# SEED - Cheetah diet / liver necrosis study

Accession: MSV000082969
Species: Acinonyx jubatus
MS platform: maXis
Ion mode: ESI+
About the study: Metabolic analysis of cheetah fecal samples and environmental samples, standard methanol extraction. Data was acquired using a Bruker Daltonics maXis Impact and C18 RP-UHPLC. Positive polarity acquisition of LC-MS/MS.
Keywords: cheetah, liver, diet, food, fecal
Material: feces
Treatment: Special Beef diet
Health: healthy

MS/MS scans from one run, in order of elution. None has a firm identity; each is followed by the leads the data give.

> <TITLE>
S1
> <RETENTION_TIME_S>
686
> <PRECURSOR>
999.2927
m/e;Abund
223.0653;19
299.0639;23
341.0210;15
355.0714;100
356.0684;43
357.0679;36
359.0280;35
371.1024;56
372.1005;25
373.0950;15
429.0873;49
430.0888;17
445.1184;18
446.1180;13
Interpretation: Likely siloxane background ion.

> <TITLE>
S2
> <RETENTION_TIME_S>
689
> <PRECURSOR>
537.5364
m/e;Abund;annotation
281.2953;15;C18H37N2+
282.2797;100;C18H36NO+
283.2827;21;
284.2856;2;
299.3056;20;C18H39N2O+
300.3100;4;
537.5345;2;C34H69N2O2+ precursor
Interpretation: Tentatively N-[2-(hexadecanoylamino)ethyl]hexadecanamide, CCCCCCCCCCCCCCCC(=O)NCCNC(=O)CCCCCCCCCCCCCCC or a related isomer (C34H68N2O2, [M+H]+).
Structure candidates for C34H68N2O2 [M+H]+, most likely first: N-[2-(hexadecanoylamino)ethyl]hexadecanamide, CCCCCCCCCCCCCCCC(=O)NCCNC(=O)CCCCCCCCCCCCCCC (68%); other (32%)

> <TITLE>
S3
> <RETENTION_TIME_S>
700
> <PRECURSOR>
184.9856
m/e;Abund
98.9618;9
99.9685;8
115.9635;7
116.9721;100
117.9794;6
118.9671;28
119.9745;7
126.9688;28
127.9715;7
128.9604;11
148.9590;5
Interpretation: Likely inorganic or metal-containing ion.

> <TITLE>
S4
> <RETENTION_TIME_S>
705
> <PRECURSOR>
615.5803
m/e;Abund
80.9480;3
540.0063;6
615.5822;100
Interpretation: Likely inorganic or metal-containing ion. A better scan would help confirm this.

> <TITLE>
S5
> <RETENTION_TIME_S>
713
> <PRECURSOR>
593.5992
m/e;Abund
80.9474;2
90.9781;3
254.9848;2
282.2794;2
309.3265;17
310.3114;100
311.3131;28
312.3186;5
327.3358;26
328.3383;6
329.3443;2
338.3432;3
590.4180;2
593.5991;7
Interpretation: Tentative composition C38H77N2O2+. This spectrum alone may not be enough to confirm it.

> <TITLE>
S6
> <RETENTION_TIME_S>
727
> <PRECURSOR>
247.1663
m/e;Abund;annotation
83.0595;4;C4H7N2+
88.0763;4;
107.0592;14;C6H7N2+
124.0868;100;C6H10N3+
148.0862;18;C8H10N3+
149.0945;10;
162.0654;5;
165.1108;15;
Interpretation: Tentative composition C12H19N6+.

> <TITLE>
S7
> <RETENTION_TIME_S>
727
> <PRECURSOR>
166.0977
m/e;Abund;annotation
83.0592;13;C4H7N2+
107.0583;6;
109.0769;5;
123.0916;9;C7H11N2+
124.0867;100;C6H10N3+
125.0727;8;
125.0888;14;
136.0870;11;C7H10N3+
148.0871;12;C8H10N3+
166.0944;6;
Interpretation: Likely formula C8H11N3O ([M+H]+, ion C8H12N3O+).
Structure candidates for C8H11N3O [M+H]+, most likely first: N-(2,5-dimethylpyrimidin-4-yl)acetamide, CC(=O)Nc1nc(C)ncc1C (in silico) (9%); CC(=O)Nc1cnc(C)nc1C (in silico) (4%); CC(=O)Nc1nc(C)cnc1C (in silico) (4%); other (83%)

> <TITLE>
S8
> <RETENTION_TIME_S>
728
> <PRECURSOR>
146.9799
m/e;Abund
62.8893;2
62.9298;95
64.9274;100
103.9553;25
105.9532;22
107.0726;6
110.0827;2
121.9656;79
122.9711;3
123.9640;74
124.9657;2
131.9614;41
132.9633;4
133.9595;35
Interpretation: Likely inorganic or metal-containing ion.

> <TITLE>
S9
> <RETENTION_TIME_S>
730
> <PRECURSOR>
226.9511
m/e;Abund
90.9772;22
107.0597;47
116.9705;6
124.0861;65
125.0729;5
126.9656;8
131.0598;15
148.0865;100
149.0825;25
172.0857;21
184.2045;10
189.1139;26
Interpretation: Likely inorganic or metal-containing ion. A better scan would help confirm this.

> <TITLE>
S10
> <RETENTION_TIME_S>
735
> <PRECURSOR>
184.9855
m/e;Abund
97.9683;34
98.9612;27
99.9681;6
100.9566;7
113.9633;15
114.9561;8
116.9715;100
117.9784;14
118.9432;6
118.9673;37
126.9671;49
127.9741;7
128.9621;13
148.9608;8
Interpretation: Likely inorganic or metal-containing ion.

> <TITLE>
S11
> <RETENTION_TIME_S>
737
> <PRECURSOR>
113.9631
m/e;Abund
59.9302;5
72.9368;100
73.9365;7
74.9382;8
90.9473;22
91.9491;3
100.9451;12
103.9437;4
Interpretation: Likely inorganic or metal-containing ion.

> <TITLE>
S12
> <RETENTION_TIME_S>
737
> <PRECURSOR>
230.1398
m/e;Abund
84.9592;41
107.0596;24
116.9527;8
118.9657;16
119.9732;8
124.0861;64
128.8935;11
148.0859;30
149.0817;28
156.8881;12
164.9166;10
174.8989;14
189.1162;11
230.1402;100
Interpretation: Tentative composition C12H16N5+. A better scan would help confirm this.

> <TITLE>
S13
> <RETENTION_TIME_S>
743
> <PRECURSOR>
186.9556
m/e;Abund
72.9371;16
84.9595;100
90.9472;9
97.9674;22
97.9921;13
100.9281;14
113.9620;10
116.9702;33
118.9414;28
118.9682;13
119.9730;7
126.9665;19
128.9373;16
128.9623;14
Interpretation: Likely inorganic or metal-containing ion.

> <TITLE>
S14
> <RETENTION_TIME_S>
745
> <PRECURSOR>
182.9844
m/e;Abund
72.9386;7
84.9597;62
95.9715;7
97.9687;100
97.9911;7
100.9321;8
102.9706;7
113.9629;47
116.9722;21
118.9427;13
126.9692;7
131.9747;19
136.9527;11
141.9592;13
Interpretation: Likely inorganic or metal-containing ion.
